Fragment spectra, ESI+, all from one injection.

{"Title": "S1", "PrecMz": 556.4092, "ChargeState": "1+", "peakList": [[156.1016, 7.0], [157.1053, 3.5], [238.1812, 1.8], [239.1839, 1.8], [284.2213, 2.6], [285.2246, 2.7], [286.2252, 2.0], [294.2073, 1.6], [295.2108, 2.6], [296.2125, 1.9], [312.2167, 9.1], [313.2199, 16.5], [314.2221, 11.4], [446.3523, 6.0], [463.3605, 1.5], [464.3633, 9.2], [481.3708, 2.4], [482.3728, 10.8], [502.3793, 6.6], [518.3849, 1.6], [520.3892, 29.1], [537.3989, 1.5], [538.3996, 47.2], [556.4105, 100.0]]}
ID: Ion formula probably C31H56NO7+. What was isolated is the M+2 isotope of that ion. Eluted at 12.1 min.

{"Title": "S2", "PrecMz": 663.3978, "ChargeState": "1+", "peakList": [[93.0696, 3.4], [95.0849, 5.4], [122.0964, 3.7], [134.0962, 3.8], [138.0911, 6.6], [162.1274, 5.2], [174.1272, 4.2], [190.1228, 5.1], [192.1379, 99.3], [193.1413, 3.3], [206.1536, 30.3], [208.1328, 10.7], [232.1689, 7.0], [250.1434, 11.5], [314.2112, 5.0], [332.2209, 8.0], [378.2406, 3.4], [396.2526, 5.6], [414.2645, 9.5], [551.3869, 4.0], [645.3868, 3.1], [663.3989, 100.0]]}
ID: Tentative formulas, best first: C39H55N2O7+ 0.80. Top candidate: [M+H]+ of C39H54N2O7. If C39H55N2O7+: fragment formulas: 396.2526 C25H34NO3+, 332.2209 C20H30NO3+, 314.2112 C20H28NO2+, 250.1434 C14H20NO3+, 232.1689 C15H22NO+, 208.1328 C12H18NO2+, 206.1536 C13H20NO+, 192.1379 C12H18NO+, 190.1228 C12H16NO+, 174.1272 C12H16N+, 162.1274 C11H16N+, 138.0911 C8H12NO+, 95.0849 C7H11+. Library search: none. Eluted at 12.3 min.

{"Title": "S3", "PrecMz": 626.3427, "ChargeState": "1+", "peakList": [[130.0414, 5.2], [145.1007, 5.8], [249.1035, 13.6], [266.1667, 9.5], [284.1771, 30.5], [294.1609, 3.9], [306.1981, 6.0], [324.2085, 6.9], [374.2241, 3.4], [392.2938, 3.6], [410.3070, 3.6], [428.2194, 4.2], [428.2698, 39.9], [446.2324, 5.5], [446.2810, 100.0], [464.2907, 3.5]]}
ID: Losses from the precursor: C6H12O6 to 446.2810. Tentative formulas, best first: C32H53NO9P+ 0.77. If C32H53NO9P+: peaks explained: 446.2810 C26H41NO3P+, 428.2194 C21H35NO6P+, 145.1007 C11H13+. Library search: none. Eluted at 11.5 min.

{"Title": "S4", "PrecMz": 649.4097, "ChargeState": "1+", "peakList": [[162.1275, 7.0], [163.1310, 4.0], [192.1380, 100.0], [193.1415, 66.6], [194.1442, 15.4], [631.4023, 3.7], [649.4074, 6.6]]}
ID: By mass alone: 162.1275 C11H16N+. No confident formula. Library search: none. Eluted at 11.8 min.

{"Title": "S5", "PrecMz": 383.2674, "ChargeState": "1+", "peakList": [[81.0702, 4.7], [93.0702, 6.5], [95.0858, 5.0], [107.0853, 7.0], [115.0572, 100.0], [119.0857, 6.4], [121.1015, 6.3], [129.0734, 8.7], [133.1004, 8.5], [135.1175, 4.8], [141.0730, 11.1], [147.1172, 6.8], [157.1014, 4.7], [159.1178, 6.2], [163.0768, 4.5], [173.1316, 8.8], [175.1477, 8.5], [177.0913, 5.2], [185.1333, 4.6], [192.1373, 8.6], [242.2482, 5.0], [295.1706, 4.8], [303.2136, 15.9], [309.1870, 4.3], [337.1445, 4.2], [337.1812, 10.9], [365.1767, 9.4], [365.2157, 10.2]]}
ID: By mass alone: 173.1316 C13H17+, 133.1004 C10H13+, 119.0857 C9H11+, 107.0853 C8H11+. No confident formula. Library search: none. Eluted at 11.4 min.

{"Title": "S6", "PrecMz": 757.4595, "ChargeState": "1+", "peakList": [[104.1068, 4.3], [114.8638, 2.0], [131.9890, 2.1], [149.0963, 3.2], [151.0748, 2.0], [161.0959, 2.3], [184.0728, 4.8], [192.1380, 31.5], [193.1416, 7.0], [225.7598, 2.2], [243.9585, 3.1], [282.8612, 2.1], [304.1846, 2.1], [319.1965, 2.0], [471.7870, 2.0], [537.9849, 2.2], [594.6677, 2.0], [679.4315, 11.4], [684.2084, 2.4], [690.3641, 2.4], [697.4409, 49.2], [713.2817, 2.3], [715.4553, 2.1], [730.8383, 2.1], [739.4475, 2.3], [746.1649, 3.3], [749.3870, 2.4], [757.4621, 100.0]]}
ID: Losses from the precursor: C2H4O2 to 697.4409. By mass alone: 104.1068 C5H14NO+. No confident formula. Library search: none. Eluted at 11.5 min.

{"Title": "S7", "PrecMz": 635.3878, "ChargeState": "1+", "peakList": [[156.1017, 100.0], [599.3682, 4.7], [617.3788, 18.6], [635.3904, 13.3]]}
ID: Losses from the precursor: H2O to 617.3788. Tentative formulas, best first: C34H55N2O9+ 0.82. Top candidate: [M+H]+ of C34H54N2O9. If C34H55N2O9+: peaks explained: 617.3788 C34H53N2O8+, 599.3682 C34H51N2O7+, 156.1017 C8H14NO2+. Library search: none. Eluted at 11.9 min.

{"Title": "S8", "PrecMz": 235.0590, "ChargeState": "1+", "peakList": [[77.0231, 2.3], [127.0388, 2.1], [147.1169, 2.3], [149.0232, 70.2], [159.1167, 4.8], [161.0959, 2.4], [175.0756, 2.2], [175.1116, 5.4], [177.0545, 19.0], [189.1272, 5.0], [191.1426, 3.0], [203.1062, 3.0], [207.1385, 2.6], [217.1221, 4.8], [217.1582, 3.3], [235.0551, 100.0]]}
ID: Tentative formulas, best first: C12H11O5+ 0.84. Top candidate: [M+H]+ of C12H10O5. If C12H11O5+: fragment formulas: 177.0545 C10H9O3+, 149.0232 C8H5O3+. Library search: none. Eluted at 12.2 min.

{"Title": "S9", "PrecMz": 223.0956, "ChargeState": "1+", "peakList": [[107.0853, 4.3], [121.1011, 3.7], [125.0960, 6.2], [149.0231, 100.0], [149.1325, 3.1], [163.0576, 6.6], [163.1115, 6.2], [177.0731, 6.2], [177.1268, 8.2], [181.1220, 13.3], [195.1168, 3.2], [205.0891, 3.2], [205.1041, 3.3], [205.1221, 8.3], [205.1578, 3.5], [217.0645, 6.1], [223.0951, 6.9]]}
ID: C12H15O4+; most likely C12H14O4 as [M+H]+. No structure assigned. A better scan would help confirm this. Eluted at 11.7 min.
Peak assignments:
107.0853 C8H11+
125.0960 C8H13O+ loss of C4H2O3
149.0231 C8H5O3+ loss of C4H10O
223.0951 precursor
Possible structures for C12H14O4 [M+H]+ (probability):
9% Diethyl phthalate, CCOC(=O)c1ccccc1C(=O)OCC
5% Monobutyl phthalate, CCCCOC(=O)c1ccccc1C(=O)O
86% not listed

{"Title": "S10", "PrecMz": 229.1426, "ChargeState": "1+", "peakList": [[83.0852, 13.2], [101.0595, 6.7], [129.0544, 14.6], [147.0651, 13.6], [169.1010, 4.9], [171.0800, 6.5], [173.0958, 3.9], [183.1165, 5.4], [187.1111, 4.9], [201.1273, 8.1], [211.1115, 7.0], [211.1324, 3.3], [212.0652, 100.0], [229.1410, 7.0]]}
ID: Ion formula probably C12H21O4+. This spectrum alone may not be enough to confirm it. Eluted at 12.1 min.

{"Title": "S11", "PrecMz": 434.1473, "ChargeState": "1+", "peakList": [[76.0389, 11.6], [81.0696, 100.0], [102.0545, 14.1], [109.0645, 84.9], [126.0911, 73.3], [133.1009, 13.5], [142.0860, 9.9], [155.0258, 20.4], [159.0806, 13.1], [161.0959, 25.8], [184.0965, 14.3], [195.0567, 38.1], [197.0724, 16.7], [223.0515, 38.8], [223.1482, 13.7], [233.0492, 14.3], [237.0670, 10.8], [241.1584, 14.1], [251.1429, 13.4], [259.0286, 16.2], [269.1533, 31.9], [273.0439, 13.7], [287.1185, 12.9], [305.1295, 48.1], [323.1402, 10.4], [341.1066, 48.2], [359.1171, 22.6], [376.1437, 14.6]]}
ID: Losses from the precursor: C2H5NO2 to 359.1171. By mass alone: 142.0860 C7H12NO2+, 133.1009 C10H13+, 126.0911 C7H12NO+, 109.0645 C7H9O+, 102.0545 C4H8NO2+, 81.0696 C6H9+, 76.0389 C2H6NO2+. Tentative formulas, best first: C18H30NO7P2+ 0.12. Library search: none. Eluted at 11.5 min.

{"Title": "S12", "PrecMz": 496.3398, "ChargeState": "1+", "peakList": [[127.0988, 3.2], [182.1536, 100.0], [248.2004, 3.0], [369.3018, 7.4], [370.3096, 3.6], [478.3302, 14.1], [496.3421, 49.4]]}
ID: Ion formula probably C31H46NO4+. A better scan would help confirm this. Eluted at 11.4 min.
Peak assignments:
182.1536 C11H20NO+
478.3302 C31H44NO3+ loss of H2O
496.3421 precursor

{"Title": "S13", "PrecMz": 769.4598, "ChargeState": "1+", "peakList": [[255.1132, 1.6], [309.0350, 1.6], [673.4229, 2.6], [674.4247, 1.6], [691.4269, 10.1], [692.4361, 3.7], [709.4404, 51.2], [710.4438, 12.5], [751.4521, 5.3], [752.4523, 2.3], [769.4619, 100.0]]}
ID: Losses from the precursor: H2O to 751.4521, C2H4O2 to 709.4404. No confident formula. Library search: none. Eluted at 12.4 min.

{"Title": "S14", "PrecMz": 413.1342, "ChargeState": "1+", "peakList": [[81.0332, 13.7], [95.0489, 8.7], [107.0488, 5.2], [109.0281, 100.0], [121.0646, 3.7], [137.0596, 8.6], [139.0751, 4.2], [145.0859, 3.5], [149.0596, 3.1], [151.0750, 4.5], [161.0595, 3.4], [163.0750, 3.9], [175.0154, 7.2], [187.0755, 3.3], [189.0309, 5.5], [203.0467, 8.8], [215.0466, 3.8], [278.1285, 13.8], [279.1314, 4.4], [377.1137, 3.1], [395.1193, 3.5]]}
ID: Tentative formulas, best first: C19H26O8P+ 0.71. Top candidate: [M+H]+ of C19H25O8P. If C19H26O8P+: peaks explained: 203.0467 C8H12O4P+, 189.0309 C7H10O4P+, 175.0154 C6H8O4P+, 151.0750 C9H11O2+, 139.0751 C8H11O2+, 137.0596 C8H9O2+, 109.0281 C6H5O2+, 107.0488 C7H7O+, 95.0489 C6H7O+, 81.0332 C5H5O+. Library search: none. Eluted at 12.1 min.

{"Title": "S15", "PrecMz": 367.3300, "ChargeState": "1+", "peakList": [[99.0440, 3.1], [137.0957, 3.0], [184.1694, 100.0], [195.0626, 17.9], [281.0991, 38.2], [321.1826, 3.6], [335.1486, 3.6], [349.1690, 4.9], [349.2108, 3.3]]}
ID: Ion formula probably C22H43N2O2+. Eluted at 12.1 min.
Peak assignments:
184.1694 C11H22NO+

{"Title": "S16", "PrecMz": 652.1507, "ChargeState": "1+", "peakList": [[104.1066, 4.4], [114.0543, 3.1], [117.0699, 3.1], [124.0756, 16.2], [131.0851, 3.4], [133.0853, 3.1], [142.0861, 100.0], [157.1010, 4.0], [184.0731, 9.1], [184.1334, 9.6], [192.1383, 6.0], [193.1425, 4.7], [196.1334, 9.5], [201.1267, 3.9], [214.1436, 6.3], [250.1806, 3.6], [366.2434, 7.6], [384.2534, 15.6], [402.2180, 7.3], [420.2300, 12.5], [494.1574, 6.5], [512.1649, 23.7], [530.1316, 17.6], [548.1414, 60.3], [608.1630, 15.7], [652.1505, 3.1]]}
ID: Losses from the precursor: CO2 to 608.1630. By mass alone: 142.0861 C7H12NO2+, 124.0756 C7H10NO+. No confident formula. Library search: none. Eluted at 11.7 min.

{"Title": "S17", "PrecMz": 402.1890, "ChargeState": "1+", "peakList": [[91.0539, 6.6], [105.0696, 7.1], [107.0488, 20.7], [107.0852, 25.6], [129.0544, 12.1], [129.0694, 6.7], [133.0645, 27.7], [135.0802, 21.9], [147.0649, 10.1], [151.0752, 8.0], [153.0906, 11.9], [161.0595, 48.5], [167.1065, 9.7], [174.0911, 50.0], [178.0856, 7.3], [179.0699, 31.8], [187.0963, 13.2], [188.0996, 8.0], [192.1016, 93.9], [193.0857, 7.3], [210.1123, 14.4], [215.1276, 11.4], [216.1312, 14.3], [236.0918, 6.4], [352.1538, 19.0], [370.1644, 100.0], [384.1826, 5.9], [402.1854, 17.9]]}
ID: C22H28NO6+; most likely C22H27NO6 as [M+H]+. No structure assigned. Eluted at 12.1 min.
Peak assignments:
91.0539 C7H7+
105.0696 C8H9+
107.0488 C7H7O+
107.0852 C8H11+
129.0544 C6H9O3+
129.0694 C10H9+
133.0645 C9H9O+
135.0802 C9H11O+
147.0649 C6H11O4+
151.0752 C9H11O2+
153.0906 C9H13O2+
161.0595 C10H9O2+
167.1065 C10H15O2+
174.0911 C11H12NO+
178.0856 C10H12NO2+
179.0699 C10H11O3+
187.0963 C9H15O4+
192.1016 C11H14NO2+
193.0857 C11H13O3+
210.1123 C11H16NO3+
215.1276 C11H19O4+
236.0918 C12H14NO4+
352.1538 C21H22NO4+ loss of CH6O2
370.1644 C21H24NO5+ loss of CH4O
402.1854 precursor

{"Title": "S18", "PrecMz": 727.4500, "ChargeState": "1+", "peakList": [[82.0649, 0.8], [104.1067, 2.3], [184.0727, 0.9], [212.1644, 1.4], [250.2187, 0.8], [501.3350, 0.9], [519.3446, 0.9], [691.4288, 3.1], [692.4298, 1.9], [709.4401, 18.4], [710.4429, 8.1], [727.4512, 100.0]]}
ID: C41H63N2O9+; most likely C41H62N2O9 as [M+H]+. No structure assigned. Eluted at 11.8 min.
Peak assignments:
82.0649 C5H8N+
104.1067 C5H14NO+
212.1644 C12H22NO2+
501.3350 C34H45O3+
519.3446 C34H47O4+
691.4288 C41H59N2O7+ loss of 2 H2O
709.4401 C41H61N2O8+ loss of H2O
727.4512 precursor

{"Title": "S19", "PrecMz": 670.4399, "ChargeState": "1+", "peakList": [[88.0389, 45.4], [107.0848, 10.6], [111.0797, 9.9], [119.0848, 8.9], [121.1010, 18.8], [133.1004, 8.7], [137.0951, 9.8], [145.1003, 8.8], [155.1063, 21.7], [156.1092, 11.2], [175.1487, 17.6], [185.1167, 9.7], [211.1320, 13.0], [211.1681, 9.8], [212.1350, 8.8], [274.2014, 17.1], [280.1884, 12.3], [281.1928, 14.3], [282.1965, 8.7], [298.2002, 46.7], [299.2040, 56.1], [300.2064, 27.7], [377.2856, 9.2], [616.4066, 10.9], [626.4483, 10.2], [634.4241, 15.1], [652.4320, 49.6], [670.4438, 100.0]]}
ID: Ion formula probably C36H62NO10+. What was isolated is the M+2 isotope of that ion. Eluted at 12.1 min.

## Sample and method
Source given for the study: environmental samples
Instrument: LTQ Orbitrap Elite
Sample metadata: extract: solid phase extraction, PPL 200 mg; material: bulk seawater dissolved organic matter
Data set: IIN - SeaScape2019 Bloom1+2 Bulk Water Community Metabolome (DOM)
